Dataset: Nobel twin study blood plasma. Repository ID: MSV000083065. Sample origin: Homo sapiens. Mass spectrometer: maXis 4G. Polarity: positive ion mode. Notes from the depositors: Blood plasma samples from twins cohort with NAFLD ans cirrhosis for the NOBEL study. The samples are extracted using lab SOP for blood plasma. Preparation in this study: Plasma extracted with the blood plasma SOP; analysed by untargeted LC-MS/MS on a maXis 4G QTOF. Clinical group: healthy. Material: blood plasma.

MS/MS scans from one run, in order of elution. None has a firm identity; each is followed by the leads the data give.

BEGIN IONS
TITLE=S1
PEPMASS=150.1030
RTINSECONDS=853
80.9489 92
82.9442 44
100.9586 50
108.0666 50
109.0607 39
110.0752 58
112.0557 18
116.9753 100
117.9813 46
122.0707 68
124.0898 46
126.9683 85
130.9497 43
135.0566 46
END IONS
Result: Best ion formula, uncertain: C8H12N3+. This scan alone may not settle the call.

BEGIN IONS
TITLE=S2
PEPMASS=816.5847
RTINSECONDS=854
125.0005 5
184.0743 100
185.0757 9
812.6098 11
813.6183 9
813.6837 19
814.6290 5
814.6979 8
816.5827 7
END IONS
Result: Best ion formula, uncertain: C46H84NNaO7P+. Likely class: Glycerophospholipids. Another ion of the same compound would help confirm this. Estimated probability 0.90.

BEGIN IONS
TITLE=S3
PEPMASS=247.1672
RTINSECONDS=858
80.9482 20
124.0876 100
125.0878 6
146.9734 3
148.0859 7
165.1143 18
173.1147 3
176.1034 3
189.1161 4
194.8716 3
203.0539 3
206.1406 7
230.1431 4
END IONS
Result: Best ion formula, uncertain: C12H19N6+. This scan alone may not settle the call. Estimated probability 0.90.
Fragment ions: m/z 124.0876 C6H10N3+ | m/z 165.1143 C8H13N4+ (loss of C4H6N2) | m/z 206.1406 C10H16N5+ (loss of C2H3N)

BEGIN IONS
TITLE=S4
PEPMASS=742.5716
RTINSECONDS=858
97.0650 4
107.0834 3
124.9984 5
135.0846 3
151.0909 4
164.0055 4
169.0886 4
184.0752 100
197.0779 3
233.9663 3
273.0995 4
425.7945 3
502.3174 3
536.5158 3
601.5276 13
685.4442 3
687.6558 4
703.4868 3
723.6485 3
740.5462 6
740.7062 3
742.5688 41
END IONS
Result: Ion C42H81NO7P+, likely [M+H]+ of C42H80NO7P; structure open. Likely class: Glycerophospholipids. This scan alone may not settle the call. Estimated probability 0.86.

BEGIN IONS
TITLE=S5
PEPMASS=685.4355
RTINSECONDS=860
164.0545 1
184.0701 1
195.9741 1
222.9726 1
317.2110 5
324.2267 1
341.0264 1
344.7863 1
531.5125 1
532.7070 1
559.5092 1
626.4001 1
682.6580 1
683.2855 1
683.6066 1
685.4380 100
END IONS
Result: Composition C42H63NaO4P+; not identified further. Another ion of the same compound would help confirm this.

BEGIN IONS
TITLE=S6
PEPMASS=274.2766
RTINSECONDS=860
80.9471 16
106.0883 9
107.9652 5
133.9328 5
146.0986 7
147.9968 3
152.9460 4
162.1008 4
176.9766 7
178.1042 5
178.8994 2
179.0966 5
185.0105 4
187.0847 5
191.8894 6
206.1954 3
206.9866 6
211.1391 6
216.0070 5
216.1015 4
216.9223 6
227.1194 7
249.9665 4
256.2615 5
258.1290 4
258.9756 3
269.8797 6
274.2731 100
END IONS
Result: Best ion formula, uncertain: C16H36NO2+. This scan alone may not settle the call.

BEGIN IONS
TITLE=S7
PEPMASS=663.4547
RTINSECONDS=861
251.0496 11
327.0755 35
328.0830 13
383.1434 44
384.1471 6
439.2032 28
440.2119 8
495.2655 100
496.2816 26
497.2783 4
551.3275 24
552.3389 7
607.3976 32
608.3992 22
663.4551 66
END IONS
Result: [M+H]+ of C42H63O4P; probably Tris(2,4-di-tert-butylphenyl)phosphate, CC(C)(C)c1ccc(OP(=O)(Oc2ccc(C(C)(C)C)cc2C(C)(C)C)Oc2ccc(C(C)(C)C)cc2C(C)(C)C)c(C(C)(C)C)c1 or a near isomer. Likely class: Organic phosphoric acids and derivatives. Estimated probability 0.74.
Possible structures for C42H63O4P [M+H]+ (probability): Tris(2,4-di-tert-butylphenyl)phosphate, CC(C)(C)c1ccc(OP(=O)(Oc2ccc(C(C)(C)C)cc2C(C)(C)C)Oc2ccc(C(C)(C)C)cc2C(C)(C)C)c(C(C)(C)C)c1, p=40% | not listed, p=60%
Fragment ions: m/z 383.1434 C22H24O4P+ | m/z 439.2032 C26H32O4P+ | m/z 495.2655 C30H40O4P+ | m/z 551.3275 C34H48O4P+ | m/z 608.3992 C38H57O4P+• | m/z 663.4551 precursor

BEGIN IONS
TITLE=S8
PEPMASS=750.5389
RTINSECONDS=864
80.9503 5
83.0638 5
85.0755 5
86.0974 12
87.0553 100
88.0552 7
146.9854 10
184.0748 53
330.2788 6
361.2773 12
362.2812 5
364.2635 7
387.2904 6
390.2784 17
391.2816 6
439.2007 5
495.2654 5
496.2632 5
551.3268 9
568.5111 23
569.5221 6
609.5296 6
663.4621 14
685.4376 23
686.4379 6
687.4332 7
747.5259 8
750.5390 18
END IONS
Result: Best ion formula, uncertain: C41H78NNaO7P+. Another ion of the same compound would help confirm this. Estimated probability 0.66.
Fragment ions: m/z 86.0974 C5H12N+ | m/z 146.9854 C4H4O4P+ | m/z 663.4621 C36H67NNaO6P+• | m/z 750.5390 precursor

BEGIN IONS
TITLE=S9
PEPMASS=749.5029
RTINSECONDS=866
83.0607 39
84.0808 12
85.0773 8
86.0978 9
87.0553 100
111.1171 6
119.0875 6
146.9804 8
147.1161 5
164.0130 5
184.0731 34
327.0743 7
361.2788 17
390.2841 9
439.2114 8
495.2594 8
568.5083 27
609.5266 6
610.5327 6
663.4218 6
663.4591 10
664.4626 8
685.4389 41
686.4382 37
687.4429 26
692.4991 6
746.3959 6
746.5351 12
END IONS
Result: Small ions: 111.1171 C8H15+, 87.0553 C3H7N2O+, 85.0773 C4H9N2+, 84.0808 C5H10N+, 83.0607 C4H7N2+.

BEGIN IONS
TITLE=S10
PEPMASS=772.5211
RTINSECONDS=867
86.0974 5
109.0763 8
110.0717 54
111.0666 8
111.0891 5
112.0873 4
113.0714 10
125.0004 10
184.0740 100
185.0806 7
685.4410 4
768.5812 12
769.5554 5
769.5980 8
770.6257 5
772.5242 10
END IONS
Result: Small ions: 113.0714 C5H9N2O+, 109.0763 C6H9N2+.

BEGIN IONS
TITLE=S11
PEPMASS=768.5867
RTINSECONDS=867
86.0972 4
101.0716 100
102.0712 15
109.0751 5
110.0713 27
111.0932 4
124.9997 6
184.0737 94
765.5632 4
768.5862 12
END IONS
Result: Best ion formula, uncertain: C44H83NO7P+. This scan alone may not settle the call.

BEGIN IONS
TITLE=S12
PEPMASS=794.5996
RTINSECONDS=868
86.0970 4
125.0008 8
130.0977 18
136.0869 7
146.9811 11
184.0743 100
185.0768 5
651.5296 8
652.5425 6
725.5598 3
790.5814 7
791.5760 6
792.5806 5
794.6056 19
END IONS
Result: Best ion formula, uncertain: C46H83NO7P+. What was isolated is the M+2 isotope of that ion. Estimated probability 0.57.

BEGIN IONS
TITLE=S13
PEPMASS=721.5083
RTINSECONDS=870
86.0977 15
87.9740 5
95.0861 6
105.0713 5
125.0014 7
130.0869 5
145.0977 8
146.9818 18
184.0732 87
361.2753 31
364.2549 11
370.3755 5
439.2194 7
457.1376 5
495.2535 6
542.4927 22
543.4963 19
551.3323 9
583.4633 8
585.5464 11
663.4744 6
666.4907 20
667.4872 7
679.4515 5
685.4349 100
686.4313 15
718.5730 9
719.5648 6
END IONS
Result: Small ions: 95.0861 C7H11+, 86.0977 C5H12N+.

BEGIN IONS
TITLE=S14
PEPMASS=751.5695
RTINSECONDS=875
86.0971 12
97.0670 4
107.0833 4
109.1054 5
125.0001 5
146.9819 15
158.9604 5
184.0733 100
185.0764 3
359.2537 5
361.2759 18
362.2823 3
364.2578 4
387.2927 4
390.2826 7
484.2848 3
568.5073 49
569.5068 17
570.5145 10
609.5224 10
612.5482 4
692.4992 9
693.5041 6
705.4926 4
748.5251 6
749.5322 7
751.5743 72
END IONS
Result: Best ion formula, uncertain: C41H81N2NaO6P+. Estimated probability 0.57.
Fragment ions: m/z 86.0971 C5H12N+ | m/z 146.9819 C2H5NaO4P+ | m/z 390.2826 C27H36NO+ | m/z 692.4992 C38H72NNaO6P+ (loss of C3H9N) | m/z 751.5743 precursor

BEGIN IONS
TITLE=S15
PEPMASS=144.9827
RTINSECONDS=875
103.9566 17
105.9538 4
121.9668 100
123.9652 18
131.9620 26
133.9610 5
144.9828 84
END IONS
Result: Likely inorganic or metal-containing ion. Estimated probability 0.80.

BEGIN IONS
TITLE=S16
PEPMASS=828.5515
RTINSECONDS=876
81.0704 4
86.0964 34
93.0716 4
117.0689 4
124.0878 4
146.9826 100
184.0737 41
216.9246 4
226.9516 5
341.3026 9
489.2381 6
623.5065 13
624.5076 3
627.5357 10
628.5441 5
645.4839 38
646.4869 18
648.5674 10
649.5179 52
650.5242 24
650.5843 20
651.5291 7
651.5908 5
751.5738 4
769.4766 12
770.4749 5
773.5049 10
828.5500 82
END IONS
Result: Best ion formula, uncertain: C46H80NNaO8P+. Estimated probability 0.53.
Fragment ions: m/z 81.0704 C6H9+ | m/z 86.0964 C5H12N+ | m/z 146.9826 C2H5NaO4P+ | m/z 489.2381 C25H39NaO6P+ | m/z 769.4766 C43H71NaO8P+ (loss of C3H9N) | m/z 770.4749 C42H70NNaO8P+ (loss of C4H10) | m/z 828.5500 precursor

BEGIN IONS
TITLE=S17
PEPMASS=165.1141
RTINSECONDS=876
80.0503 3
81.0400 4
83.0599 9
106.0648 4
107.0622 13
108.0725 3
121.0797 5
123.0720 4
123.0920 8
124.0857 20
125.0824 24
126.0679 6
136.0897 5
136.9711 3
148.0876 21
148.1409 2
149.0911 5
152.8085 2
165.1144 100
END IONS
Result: Composition C8H13N4+; not identified further. This scan alone may not settle the call. Estimated probability 0.97.
Fragment ions: m/z 80.0503 C5H6N+ (loss of C3H7N3) | m/z 83.0599 C4H7N2+ (loss of C4H6N2) | m/z 106.0648 C7H8N+ (loss of CH5N3) | m/z 123.0920 C7H11N2+ (loss of CH2N2) | m/z 125.0824 C5H9N4+ (loss of C3H4) | m/z 148.0876 C8H10N3+ (loss of NH3) | m/z 165.1144 precursor

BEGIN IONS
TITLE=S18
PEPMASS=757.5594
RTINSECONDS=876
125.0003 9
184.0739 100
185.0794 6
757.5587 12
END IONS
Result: A weak lead: PC 34:3, C42H78NO8P, [M+H]+. What was isolated is the M+1 isotope of that ion. Estimated probability 0.66.

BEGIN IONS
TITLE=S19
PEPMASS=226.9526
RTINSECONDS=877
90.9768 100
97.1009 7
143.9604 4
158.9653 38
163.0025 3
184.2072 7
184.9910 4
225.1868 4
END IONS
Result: Reads as salt cluster ion (C3H3O6Na4+). Estimated probability 0.97.
